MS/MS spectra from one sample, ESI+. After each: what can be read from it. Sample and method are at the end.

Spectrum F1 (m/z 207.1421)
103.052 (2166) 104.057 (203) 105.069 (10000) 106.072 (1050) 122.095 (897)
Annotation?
Tentative formulas, best first: C10H23O2S+, score 0.19. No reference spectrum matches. Observed at 44.2 min.

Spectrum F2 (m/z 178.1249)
103.052 (2002) [C8H7+ (loss of C3H9NO)] 104.057 (319) 105.069 (10000) [C8H9+ (loss of C3H7NO)] 106.071 (1230) 122.096 (222)
Best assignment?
Ion formula probably C11H16NO+. Observed at 44.8 min.

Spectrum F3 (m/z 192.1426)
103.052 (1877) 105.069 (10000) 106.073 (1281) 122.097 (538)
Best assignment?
Tentative formulas, best first: C9H22NOS+, score 0.25. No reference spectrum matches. Observed at 44.2 min.

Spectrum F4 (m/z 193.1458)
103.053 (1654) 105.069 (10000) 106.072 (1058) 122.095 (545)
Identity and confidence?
Tentative formulas, best first: C10H17N4+, score 0.52. Under C10H17N4+: fragment formulas: 122.095 C8H12N+, 105.069 C8H9+, 103.053 C8H7+. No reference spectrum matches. Observed at 41.5 min.

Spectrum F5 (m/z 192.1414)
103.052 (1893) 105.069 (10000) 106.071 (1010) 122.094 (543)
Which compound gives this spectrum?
Tentative formulas, best first: C9H22NOS+, score 0.49. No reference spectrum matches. Observed at 40.1 min.

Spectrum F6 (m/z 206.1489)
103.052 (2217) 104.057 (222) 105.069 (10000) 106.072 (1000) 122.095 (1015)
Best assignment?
Tentative formulas, best first: C8H20N3O3+, score 0.35. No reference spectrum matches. Observed at 42.4 min.

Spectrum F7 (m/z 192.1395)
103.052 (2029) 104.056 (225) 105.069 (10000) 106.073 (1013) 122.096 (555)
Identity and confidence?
Tentative formulas, best first: C12H18NO+, score 0.27. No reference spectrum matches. Observed at 44.6 min.

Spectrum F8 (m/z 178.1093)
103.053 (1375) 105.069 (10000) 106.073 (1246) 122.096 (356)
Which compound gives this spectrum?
No confident formula. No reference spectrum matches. Observed at 44.2 min.

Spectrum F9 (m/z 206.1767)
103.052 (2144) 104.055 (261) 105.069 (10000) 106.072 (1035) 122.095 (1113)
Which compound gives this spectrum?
Tentative formulas, best first: C10H24NO3+, score 0.32. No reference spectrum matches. Observed at 41.6 min.

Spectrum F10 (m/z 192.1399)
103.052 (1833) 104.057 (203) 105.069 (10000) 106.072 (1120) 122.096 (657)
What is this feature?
Tentative formulas, best first: C12H18NO+, score 0.23. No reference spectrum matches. Observed at 40.8 min.

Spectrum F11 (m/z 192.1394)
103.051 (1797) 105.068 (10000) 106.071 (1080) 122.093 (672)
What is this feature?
Tentative formulas, best first: C12H18NO+, score 0.36. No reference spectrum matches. Observed at 41.3 min.

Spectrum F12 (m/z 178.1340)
103.052 (1796) 105.069 (10000) [C8H9+ (loss of C2H7N3)] 106.073 (1047) 122.093 (261)
What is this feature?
C10H16N3+; most likely C10H15N3 as [M+H]+. No structure assigned. Likely class: Benzene and substituted derivatives. Observed at 41.7 min.
Candidates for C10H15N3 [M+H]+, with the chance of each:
2-methyl-1-(2-phenylethyl)guanidine, CN=C(N)NCCc1ccccc1 (11%)
something else (89%)

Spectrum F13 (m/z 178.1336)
103.052 (1669) 105.069 (10000) [C8H9+ (loss of C2H7N3)] 106.074 (1185) 122.094 (264)
Annotation?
C10H16N3+; most likely C10H15N3 as [M+H]+. No structure assigned. Likely class: Benzene and substituted derivatives. Observed at 44.7 min.
Candidates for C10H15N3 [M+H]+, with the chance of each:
2-methyl-1-(2-phenylethyl)guanidine, CN=C(N)NCCc1ccccc1 (11%)
something else (89%)

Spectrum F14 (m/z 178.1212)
103.052 (1499) [C8H7+ (loss of C3H9NO)] 104.055 (231) 105.069 (10000) [C8H9+ (loss of C3H7NO)] 106.073 (1389) 122.098 (278)
Identity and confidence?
Composition C11H16NO+; not identified further. A better scan would help confirm this. Observed at 41.3 min.

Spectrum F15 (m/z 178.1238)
103.052 (1635) [C8H7+ (loss of C3H9NO)] 104.057 (223) 105.069 (10000) [C8H9+ (loss of C3H7NO)] 106.072 (1378) 122.095 (227)
Identity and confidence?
Ion formula probably C11H16NO+. Observed at 40.2 min.

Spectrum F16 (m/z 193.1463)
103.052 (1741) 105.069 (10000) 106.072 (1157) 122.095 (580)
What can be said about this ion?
Tentative formulas, best first: C10H17N4+, score 0.15. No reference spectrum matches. Observed at 42.1 min.

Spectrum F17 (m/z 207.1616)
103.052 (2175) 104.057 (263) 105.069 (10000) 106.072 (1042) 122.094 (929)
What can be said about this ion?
Tentative formulas, best first: C11H19N4+, score 0.52. Top candidate: [M+H]+ of C11H18N4. Under C11H19N4+: fragments: 122.094 C8H12N+, 105.069 C8H9+, 103.052 C8H7+. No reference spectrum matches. Observed at 42.2 min.

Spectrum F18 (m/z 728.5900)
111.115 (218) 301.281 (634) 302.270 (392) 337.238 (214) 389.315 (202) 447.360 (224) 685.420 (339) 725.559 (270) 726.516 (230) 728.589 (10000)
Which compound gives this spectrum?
Small ions: 111.115 C8H15+. No confident formula. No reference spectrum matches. Observed at 34.2 min.

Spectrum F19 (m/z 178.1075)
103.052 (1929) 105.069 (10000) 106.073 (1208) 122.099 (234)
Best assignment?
No confident formula. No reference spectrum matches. Observed at 45.0 min.

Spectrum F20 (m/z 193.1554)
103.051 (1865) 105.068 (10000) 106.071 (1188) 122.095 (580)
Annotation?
Tentative formulas, best first: C8H21N2O3+, score 0.41. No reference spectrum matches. Observed at 44.4 min.

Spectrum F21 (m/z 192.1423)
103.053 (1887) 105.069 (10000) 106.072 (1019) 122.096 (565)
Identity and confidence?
Tentative formulas, best first: C9H22NOS+, score 0.40. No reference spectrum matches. Observed at 43.5 min.

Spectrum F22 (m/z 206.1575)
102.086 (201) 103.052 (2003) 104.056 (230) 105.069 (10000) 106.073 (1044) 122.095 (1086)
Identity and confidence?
Tentative formulas, best first: C10H24NOS+, score 0.31. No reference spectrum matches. Observed at 41.2 min.

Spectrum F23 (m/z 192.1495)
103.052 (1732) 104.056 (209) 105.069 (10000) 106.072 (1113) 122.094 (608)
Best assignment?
Tentative formulas, best first: C11H18N3+, score 0.66. Top candidate: [M+H]+ of C11H17N3. Under C11H18N3+: assigned ions: 122.094 C8H12N+, 105.069 C8H9+, 103.052 C8H7+. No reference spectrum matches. Observed at 42.6 min.

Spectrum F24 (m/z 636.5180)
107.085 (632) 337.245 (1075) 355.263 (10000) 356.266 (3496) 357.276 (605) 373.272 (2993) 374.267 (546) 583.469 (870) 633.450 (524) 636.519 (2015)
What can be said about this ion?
C38H70NO6+; most likely C38H66O6 as [M+NH4]+. No structure assigned. Some main peaks are unassigned, so the spectrum may be mixed. Observed at 34.5 min.

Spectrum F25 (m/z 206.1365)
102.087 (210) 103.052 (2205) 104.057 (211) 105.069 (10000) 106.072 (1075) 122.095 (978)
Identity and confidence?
Tentative formulas, best first: C9H20NO4+, score 0.22. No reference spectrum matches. Observed at 42.2 min.

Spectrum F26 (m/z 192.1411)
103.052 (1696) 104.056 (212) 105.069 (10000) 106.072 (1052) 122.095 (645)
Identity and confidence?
Tentative formulas, best first: C9H22NOS+, score 0.16. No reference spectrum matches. Observed at 40.4 min.

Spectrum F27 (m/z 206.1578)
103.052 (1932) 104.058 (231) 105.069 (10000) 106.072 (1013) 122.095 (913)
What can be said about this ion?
Tentative formulas, best first: C10H24NOS+, score 0.64. Top candidate: [M+H]+ of C10H23NOS. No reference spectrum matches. Observed at 43.5 min.

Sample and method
Sample origin: Bacteria (unidentified marine isolate)
Mass spectrometer: micrOTOF-Q II
Medium: A1 liquid medium
Method: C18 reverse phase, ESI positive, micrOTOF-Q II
Material: bacterial culture extract
Insecticidal activity class: C
Extract: ethyl acetate
Dataset: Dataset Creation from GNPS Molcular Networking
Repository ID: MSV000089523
